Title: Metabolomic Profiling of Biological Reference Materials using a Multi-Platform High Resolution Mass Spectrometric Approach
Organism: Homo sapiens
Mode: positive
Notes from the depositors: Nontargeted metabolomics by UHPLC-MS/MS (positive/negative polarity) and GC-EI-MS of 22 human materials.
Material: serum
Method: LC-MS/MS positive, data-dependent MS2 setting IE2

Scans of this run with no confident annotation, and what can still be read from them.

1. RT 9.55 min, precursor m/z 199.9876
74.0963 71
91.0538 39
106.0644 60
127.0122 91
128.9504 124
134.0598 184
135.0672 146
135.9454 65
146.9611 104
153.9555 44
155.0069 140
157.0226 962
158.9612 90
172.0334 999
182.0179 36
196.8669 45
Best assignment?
No confident formula. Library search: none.

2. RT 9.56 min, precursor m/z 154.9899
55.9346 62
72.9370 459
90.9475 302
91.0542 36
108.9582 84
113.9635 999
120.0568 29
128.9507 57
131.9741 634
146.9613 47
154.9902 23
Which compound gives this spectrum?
Reads as inorganic or metal-containing ion. Estimated probability 0.80.

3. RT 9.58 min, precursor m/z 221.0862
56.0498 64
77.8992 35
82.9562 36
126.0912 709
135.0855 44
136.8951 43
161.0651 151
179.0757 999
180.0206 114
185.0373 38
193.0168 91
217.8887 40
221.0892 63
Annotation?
Best ion formula, uncertain: C9H16ClN2O2+. What was isolated is the M+2 isotope of that ion.

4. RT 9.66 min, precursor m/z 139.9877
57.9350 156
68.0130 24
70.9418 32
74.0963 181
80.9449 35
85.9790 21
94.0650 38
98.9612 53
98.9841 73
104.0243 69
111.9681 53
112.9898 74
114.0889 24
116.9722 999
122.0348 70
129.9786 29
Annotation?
Reads as inorganic or metal-containing ion. Estimated probability 0.80.

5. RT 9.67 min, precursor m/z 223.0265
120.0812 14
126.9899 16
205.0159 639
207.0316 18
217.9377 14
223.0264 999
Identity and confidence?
C10H8ClN2O2+; most likely C10H7ClN2O2 as [M+H]+. No structure assigned. Estimated probability 0.75.
Peaks: 205.0159 C10H6ClN2O+ (loss of H2O); 223.0264 precursor
Structure candidates for C10H7ClN2O2 [M+H]+, most likely first: 4-chloro-2-pyrazol-1-ylbenzoic acid, O=C(O)c1ccc(Cl)cc1-n1cccn1: 12%; other: 88%

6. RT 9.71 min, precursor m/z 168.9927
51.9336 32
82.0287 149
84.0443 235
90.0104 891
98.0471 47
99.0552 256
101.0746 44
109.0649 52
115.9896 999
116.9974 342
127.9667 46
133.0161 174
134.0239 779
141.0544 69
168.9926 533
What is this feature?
Ion formula C5H6NaO3S+; adduct and structure open. Another ion of the same compound would help confirm this. Some main peaks are unassigned, so the spectrum may be mixed.

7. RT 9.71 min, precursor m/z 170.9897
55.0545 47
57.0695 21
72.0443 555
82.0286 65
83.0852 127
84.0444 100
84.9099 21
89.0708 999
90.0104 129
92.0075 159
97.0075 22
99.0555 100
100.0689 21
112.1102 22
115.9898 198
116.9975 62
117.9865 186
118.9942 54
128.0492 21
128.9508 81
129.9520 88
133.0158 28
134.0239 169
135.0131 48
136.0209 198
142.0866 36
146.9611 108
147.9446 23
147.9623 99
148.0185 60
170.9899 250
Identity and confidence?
No confident formula. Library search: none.

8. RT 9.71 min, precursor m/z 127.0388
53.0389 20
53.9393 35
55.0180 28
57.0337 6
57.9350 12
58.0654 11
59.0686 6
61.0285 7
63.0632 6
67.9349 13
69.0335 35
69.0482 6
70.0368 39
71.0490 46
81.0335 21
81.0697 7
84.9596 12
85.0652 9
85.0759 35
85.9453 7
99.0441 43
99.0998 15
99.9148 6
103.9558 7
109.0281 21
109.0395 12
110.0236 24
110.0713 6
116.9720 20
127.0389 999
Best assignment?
Ion formula C6H7O3+; adduct and structure open.

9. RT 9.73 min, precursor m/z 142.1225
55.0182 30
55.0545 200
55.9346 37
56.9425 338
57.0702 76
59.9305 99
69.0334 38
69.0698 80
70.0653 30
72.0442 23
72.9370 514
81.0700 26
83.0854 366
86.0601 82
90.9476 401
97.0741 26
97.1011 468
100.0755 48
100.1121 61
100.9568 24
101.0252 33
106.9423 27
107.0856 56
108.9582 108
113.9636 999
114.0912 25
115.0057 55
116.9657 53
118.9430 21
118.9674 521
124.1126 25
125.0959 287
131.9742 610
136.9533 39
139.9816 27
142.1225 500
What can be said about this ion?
Best ion formula, uncertain: C8H16NO+. Some main peaks are unassigned, so the spectrum may be mixed.

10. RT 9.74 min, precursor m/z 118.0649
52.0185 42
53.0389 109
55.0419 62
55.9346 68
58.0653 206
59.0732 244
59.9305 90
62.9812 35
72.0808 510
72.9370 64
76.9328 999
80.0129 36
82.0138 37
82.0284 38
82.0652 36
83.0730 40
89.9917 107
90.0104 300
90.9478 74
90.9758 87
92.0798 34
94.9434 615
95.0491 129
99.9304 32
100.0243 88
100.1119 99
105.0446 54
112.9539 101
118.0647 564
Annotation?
Ion formula C8H8N+; adduct and structure open.

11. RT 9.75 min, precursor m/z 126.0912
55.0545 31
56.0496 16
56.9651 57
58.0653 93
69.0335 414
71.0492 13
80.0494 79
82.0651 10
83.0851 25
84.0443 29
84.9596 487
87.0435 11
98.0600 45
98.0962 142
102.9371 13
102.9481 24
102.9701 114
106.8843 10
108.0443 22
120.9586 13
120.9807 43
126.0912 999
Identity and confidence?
Ion formula C7H12NO+; adduct and structure open. Estimated probability 1.00.
Peaks: 55.0545 C4H7+ (loss of C3H5NO); 58.0653 C3H8N+ (loss of C4H4O); 69.0335 C4H5O+ (loss of C3H7N); 80.0494 C5H6N+ (loss of C2H6O); 83.0851 C6H11+ (loss of HNCO); 84.0443 C4H6NO+ (loss of C3H6); 98.0600 C5H8NO+ (loss of C2H4); 98.0962 C6H12N+ (loss of CO); 126.0912 precursor

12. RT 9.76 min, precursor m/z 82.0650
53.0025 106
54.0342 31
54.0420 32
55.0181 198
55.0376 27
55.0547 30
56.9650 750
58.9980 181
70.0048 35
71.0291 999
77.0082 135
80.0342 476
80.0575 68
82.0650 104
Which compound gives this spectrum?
Ion formula C5H8N+; adduct and structure open. Another ion of the same compound would help confirm this. Some main peaks are unassigned, so the spectrum may be mixed.

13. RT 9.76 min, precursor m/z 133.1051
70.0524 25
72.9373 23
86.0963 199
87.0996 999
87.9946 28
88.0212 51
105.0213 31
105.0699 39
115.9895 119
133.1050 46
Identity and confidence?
Ion formula C6H14NO2+; adduct and structure open. What was isolated is the M+1 isotope of that ion.

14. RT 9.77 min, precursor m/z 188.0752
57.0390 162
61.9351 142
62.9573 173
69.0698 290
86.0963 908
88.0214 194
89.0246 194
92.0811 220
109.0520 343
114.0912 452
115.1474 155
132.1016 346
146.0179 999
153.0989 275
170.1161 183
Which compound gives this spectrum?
Fragments with one fitting formula: 114.0912 C6H12NO+, 86.0963 C5H12N+, 69.0698 C5H9+. Commonly read as 86.0963 (leucine or isoleucine immonium), though other structures fit. No confident formula. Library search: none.

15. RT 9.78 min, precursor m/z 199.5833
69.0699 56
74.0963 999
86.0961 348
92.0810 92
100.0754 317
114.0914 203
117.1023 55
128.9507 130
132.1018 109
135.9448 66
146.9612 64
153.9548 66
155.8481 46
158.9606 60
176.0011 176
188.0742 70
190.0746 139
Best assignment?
No confident formula. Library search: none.

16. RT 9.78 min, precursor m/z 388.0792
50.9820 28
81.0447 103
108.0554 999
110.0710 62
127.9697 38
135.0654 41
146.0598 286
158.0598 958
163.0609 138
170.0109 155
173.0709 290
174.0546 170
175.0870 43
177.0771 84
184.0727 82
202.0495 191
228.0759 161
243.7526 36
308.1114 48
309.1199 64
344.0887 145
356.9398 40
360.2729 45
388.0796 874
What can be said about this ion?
Precursor loses CO2 to 344.0887. Fragments with one fitting formula: 110.0710 C5H8N3+, 108.0554 C5H6N3+, 81.0447 C4H5N2+. No confident formula. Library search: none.
